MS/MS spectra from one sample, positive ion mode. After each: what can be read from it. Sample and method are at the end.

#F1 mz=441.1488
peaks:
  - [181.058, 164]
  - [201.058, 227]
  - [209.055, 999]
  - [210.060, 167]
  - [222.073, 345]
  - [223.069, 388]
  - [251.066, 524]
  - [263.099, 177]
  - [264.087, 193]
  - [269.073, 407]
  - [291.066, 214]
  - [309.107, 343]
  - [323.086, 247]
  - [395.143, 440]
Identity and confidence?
Neutral losses: CH2O2 to 395.143, C5H8O4 to 309.107. Eluted at 3.2 min.

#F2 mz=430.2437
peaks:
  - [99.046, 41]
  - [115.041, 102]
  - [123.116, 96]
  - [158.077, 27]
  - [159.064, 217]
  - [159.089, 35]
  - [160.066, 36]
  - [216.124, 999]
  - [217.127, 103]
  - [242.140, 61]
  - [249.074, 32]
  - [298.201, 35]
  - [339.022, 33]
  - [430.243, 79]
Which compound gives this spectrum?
[M+H]+ of C21H35NO8, probably COC(=O)CCC(=O)OCCN1C(C)(C)CC(OC(=O)CCC(=O)OC)CC1(C)C. Eluted at 3.4 min.
Chance of each structure for C21H35NO8 [M+H]+: COC(=O)CCC(=O)OCCN1C(C)(C)CC(OC(=O)CCC(=O)OC)CC1(C)C 0.75 | not listed 0.25
Assigned peaks: 115.041 = C8H5N+• | 123.116 = C9H15+ | 216.124 = C10H18NO4+ | 430.243 = C21H36NO8+ (precursor)

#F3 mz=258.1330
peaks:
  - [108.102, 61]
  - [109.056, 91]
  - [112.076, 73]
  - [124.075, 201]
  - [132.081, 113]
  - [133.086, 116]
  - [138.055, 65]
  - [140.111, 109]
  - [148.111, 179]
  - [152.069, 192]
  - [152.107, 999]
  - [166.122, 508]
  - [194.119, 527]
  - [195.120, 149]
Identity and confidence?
Ion C12H20NO5+, likely [M+H]+ of C12H19NO5; structure open. Eluted at 3.5 min.
Assigned peaks: 112.076 = C6H10NO+ | 124.075 = C7H10NO+ | 132.081 = C9H10N+ | 133.086 = C6H13O3+ | 138.055 = C7H8NO2+ | 148.111 = C10H14N+ | 152.107 = C9H14NO+ | 166.122 = C10H16NO+ (C2H4O4 lost)

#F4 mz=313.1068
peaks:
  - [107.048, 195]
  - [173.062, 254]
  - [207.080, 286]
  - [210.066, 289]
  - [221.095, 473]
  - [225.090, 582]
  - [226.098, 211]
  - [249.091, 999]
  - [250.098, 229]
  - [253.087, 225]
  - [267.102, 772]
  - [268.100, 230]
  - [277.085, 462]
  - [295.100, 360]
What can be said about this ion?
Ion C18H17O5+, likely [M+H]+ of C18H16O5; structure open. Eluted at 3.7 min.
Assigned peaks: 107.048 = C7H7O+ | 207.080 = C15H11O+ | 210.066 = C14H10O2+• | 221.095 = C16H13O+ (C2H4O4 lost) | 225.090 = C15H13O2+ (C3H4O3 lost) | 226.098 = C15H14O2+• | 249.091 = C17H13O2+ (CH2O2 + H2O lost) | 250.098 = C17H14O2+• | 253.087 = C16H13O3+ (C2H4O2 lost) | 267.102 = C17H15O3+ (CH2O2 lost) | 277.085 = C18H13O3+ (2 H2O lost)

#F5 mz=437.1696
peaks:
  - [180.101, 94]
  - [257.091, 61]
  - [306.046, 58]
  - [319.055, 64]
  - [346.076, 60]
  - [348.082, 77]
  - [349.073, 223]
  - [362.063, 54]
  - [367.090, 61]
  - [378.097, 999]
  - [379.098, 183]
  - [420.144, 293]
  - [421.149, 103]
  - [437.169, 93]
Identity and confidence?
Neutral losses: NH3 to 420.144, C3H9N to 378.097. Eluted at 3.7 min.

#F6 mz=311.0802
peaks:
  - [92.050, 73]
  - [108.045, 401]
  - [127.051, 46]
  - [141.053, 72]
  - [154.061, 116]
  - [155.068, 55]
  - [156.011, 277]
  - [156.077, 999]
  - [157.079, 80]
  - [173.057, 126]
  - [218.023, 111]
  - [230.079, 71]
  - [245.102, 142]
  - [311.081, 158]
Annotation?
[M+H]+ of C12H14N4O4S, probably Sulfadimethoxine, COc1cc(NS(=O)(=O)c2ccc(N)cc2)nc(OC)n1. Eluted at 3.8 min.
Chance of each structure for C12H14N4O4S [M+H]+: Sulfadimethoxine, COc1cc(NS(=O)(=O)c2ccc(N)cc2)nc(OC)n1 0.78 | sulphamoprine, COc1cc(OC)nc(NS(=O)(=O)c2ccc(N)cc2)n1 0.09 | Sulfadoxine, COc1ncnc(NS(=O)(=O)c2ccc(N)cc2)c1OC 0.05 | not listed 0.08
Assigned peaks: 92.050 = C6H6N+ (*c1ccc(N)cc1) | 108.045 = C6H6NO+ | 127.051 = C5H7N2O2+ | 154.061 = C6H8N3O2+ (*Nc1cc(OC)nc(OC)n1) | 156.011 = C6H6NO2S+ (*S(=O)(=O)c1ccc(N)cc1) | 156.077 = C6H10N3O2+ (*Nc1cc(OC)nc(OC)n1) | 173.057 = C9H7N3O+• | 218.023 = C6H8N3O4S+ (*S(=O)(=O)Nc1cc(OC)nc(OC)n1) | 245.102 = C12H13N4O2+ (H2O2S lost) | 311.081 = C12H15N4O4S+ (precursor)

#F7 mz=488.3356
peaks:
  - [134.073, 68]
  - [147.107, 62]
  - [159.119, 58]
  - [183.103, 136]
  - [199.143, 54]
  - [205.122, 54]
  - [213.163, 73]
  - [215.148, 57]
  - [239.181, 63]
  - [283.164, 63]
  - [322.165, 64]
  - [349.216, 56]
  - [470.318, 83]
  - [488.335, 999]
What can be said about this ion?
Best ion formula, uncertain: C29H46NO5+. Eluted at 3.9 min.

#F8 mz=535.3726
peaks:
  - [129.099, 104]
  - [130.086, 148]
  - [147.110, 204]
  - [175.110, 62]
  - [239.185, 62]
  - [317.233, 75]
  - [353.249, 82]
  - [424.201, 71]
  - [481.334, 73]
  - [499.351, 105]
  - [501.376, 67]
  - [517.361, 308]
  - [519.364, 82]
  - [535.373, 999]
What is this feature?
Ion formula C30H51N2O6+; adduct and structure open. Eluted at 4.0 min.

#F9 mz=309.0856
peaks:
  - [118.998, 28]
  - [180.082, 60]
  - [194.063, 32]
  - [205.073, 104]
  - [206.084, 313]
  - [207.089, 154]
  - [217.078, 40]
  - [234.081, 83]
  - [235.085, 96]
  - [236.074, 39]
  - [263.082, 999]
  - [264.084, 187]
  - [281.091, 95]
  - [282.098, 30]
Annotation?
[M+H]+ of C17H12N2O4, probably Flazin, O=C(O)c1cc2c([nH]c3ccccc32)c(-c2ccc(CO)o2)n1. Likely class: Harmala alkaloids. Eluted at 4.1 min.
Chance of each structure for C17H12N2O4 [M+H]+: Flazin, O=C(O)c1cc2c([nH]c3ccccc32)c(-c2ccc(CO)o2)n1 0.79 | not listed 0.21
Assigned peaks: 206.084 = C14H10N2+• | 235.085 = C15H11N2O+ (C2H2O3 lost) | 263.082 = C16H11N2O2+ (CH2O2 lost) | 281.091 = C16H13N2O3+ (CO lost)

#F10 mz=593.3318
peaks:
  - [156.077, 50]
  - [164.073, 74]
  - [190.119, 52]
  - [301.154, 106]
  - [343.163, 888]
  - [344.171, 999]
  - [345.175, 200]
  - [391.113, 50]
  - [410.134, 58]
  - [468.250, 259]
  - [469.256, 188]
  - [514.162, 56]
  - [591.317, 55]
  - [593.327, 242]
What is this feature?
Ion C33H45N4O6+, likely [M+H]+ of C33H44N4O6; structure open. Likely class: Tetrapyrroles and derivatives. Eluted at 4.1 min.
Chance of each structure for C33H44N4O6 [M+H]+: Urobilinogen, CCC1=C(C)C(Cc2[nH]c(Cc3[nH]c(CC4NC(=O)C(C)=C4CC)c(C)c3CCC(=O)O)c(CCC(=O)O)c2C)NC1=O 0.47 | CCC1=C(C)C(=Cc2[nH]c(Cc3[nH]c(CC4NC(=O)C(C)C4CC)c(C)c3CCC(=O)O)c(CCC(=O)O)c2C)NC1=O 0.06 | CCC1=C(C)C(CC2=C(C)C(CCC(=O)O)C(=Cc3[nH]c(CC4=C(CC)C(C)C(=O)N4)c(C)c3CCC(=O)O)N2)NC1=O 0.04 | not listed 0.43
Assigned peaks: 156.077 = C6H10N3O2+ | 190.119 = C7H16N3O3+ | 301.154 = C17H21N2O3+ | 344.171 = C19H24N2O4+• | 410.134 = C21H20N3O6+ | 469.256 = C28H37O6+ | 593.327 = C33H45N4O6+ (precursor)

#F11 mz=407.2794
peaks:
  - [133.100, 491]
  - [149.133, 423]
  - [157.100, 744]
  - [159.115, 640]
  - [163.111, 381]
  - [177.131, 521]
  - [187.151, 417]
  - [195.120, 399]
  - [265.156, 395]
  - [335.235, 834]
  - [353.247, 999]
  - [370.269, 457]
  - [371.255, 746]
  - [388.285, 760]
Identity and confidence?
Ion formula C24H39O5+; adduct and structure open. Eluted at 4.2 min.

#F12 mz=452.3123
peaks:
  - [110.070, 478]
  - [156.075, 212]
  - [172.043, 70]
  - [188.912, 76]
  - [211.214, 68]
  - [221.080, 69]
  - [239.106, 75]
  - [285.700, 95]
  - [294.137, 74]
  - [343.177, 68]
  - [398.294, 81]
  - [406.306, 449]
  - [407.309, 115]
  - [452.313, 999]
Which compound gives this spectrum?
Ion formula C24H42N3O5+; adduct and structure open. A better scan would help confirm this. Eluted at 4.3 min.

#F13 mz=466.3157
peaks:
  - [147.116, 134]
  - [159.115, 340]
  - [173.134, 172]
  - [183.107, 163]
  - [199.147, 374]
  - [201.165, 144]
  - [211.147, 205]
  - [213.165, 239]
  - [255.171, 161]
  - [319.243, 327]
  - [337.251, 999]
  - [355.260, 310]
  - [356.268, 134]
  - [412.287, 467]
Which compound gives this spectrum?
Ion C26H44NO6+, likely [M+NH4]+ of C26H40O6; structure open. Eluted at 4.4 min.

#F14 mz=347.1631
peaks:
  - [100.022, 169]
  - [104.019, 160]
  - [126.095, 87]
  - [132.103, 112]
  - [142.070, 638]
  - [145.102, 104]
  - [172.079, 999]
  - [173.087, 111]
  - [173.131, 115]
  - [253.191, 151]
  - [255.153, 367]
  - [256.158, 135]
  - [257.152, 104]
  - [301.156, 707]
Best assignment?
Ion C15H27N2O5S+, likely [M+H]+ of C15H26N2O5S; structure open. Likely class: Carboxylic acids and derivatives. A better scan would help confirm this. Eluted at 4.4 min.
Assigned peaks: 100.022 = C4H6NS+ | 132.103 = C6H14NO2+ | 145.102 = C11H13+ | 172.079 = C8H14NOS+ | 253.191 = C14H25N2O2+ (CH2O3S lost) | 255.153 = C13H23N2OS+ (C2H4O4 lost)

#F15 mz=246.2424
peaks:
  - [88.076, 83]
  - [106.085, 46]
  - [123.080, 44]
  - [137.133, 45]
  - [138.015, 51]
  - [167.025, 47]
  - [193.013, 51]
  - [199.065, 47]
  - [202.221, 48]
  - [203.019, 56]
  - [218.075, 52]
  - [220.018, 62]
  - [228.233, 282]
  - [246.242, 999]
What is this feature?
Ion formula C14H32NO2+; adduct and structure open. Eluted at 4.5 min.

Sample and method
Source: Mus musculus
Acquired on: impact
This injection: material: caecum tissue; health: healthy; extract: methanol-water (1:1); method: C18 RP-UHPLC, Bruker Maxis Impact, positive ESI
Project: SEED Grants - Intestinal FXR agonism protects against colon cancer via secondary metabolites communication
